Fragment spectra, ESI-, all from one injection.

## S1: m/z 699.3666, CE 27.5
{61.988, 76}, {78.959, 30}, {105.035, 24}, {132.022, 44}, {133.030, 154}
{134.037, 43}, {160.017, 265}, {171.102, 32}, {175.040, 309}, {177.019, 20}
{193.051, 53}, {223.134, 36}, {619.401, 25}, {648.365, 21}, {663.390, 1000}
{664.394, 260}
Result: Ion formula probably C40H56ClO8-.
Assigned peaks: 663.390 = C40H55O8- (HCl lost); 193.051 = C10H9O4-; 175.040 = C10H7O3-; 133.030 = C8H5O2-

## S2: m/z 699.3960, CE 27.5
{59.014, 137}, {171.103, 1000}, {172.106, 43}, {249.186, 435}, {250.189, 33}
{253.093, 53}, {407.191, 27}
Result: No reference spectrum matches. No formula scored well. Fragments with one fitting formula: 171.103 C9H15O3-, 59.014 C2H3O2-.

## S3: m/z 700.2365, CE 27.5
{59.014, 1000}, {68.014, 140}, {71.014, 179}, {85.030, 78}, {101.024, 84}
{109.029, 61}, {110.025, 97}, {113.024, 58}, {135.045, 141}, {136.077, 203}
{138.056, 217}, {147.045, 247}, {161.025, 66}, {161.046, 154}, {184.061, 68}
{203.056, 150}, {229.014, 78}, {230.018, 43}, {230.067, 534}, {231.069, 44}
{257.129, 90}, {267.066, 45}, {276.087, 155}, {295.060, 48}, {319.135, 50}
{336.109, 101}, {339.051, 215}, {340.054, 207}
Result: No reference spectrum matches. No formula scored well. Fragments with one fitting formula: 138.056 C7H8NO2-, 136.077 C8H10NO-, 113.024 C5H5O3-, 110.025 C5H4NO2-, 109.029 C6H5O2-, 101.024 C4H5O3-, 85.030 C4H5O2-, 71.014 C3H3O2-, 68.014 C3H2NO-, 59.014 C2H3O2-.

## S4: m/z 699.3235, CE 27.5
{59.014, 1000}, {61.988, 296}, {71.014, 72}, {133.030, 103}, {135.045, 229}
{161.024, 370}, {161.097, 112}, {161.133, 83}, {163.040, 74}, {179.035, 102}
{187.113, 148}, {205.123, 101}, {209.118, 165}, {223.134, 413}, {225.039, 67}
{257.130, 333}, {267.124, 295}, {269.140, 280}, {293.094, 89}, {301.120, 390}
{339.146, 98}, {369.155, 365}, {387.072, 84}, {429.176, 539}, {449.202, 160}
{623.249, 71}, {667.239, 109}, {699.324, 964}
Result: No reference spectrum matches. No formula scored well. Fragments with one fitting formula: 71.014 C3H3O2-, 59.014 C2H3O2-.

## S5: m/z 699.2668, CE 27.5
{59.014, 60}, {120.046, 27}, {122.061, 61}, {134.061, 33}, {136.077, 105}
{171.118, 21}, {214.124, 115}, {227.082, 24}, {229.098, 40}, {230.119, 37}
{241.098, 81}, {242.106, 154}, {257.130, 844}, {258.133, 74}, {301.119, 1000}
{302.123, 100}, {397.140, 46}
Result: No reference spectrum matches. No formula scored well. Fragments with one fitting formula: 136.077 C8H10NO-, 122.061 C7H8NO-, 59.014 C2H3O2-.

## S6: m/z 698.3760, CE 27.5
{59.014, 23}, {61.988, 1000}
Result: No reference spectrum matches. Tentative formulas, best first: C35H56NO13-, score 0.73.

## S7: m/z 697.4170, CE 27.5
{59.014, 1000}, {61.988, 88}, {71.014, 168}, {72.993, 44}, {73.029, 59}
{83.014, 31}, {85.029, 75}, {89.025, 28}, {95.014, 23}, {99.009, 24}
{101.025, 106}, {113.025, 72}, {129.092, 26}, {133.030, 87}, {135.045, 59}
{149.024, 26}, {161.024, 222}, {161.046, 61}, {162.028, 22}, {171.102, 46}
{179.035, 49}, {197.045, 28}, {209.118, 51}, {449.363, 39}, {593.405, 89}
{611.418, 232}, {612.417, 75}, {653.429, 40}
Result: Ion C37H61O12-, likely [M-H]- of C37H62O12; structure open.
Assigned peaks: 653.429 = C36H61O10- (CO2 lost); 611.418 = C34H59O9- (C3H2O3 lost); 209.118 = C12H17O3-; 179.035 = C9H7O4-; 171.102 = C9H15O3-; 161.046 = C6H9O5-; 161.024 = C9H5O3-; 135.045 = C8H7O2-; 133.030 = C8H5O2-; 113.025 = C5H5O3-; 101.025 = C4H5O3-; 85.029 = C4H5O2-; 73.029 = C3H5O2-; 72.993 = C2HO3-; 71.014 = C3H3O2-; 59.014 = C2H3O2-

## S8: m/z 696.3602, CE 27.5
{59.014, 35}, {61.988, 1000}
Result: Ion formula probably C35H54NO13-.

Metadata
Source given for the study: Perilla frutescens
Mass spectrometer: Q Exactive
Data set: Reference metabolome of Perilla frutescens, several tissues, redundant spectra removed
